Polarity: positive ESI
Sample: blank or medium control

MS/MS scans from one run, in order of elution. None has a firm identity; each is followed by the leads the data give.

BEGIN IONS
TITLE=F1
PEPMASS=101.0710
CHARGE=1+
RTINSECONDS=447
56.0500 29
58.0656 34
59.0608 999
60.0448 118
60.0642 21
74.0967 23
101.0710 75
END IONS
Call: C4H9N2O+; most likely C4H8N2O as [M+H]+. No structure assigned. (p = 0.80).
Assigned peaks: 59.0608 = C2H7N2+ (C2H2O lost) | 60.0448 = C2H6NO+ (C2H3N lost) | 101.0710 = precursor

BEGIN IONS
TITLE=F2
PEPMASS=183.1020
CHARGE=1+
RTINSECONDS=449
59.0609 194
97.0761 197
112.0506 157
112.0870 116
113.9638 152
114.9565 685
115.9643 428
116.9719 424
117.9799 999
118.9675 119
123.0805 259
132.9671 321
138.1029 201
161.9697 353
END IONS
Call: Best ion formula, uncertain: C10H15O3+. This spectrum alone may not be enough to confirm it. Much of the strong signal is not assigned to this ion.

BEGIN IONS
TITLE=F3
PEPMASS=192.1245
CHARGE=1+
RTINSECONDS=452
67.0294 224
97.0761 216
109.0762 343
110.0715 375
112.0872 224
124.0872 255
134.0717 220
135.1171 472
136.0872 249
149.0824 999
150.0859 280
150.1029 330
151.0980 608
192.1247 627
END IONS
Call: Best ion formula, uncertain: C9H14N5+. (p = 0.88).
Assigned peaks: 67.0294 = C3H3N2+ (C6H11N3 lost) | 97.0761 = C5H9N2+ (C4H5N3 lost) | 109.0762 = C6H9N2+ (C3H5N3 lost) | 110.0715 = C5H8N3+ (C4H6N2 lost) | 112.0872 = C5H10N3+ (C4H4N2 lost) | 124.0872 = C6H10N3+ (C3H4N2 lost) | 134.0717 = C7H8N3+ (C2H6N2 lost) | 136.0872 = C7H10N3+ (C2H4N2 lost) | 149.0824 = C7H9N4+ (C2H5N lost) | 150.1029 = C8H12N3+ (CH2N2 lost) | 151.0980 = C7H11N4+ (C2H3N lost) | 192.1247 = precursor
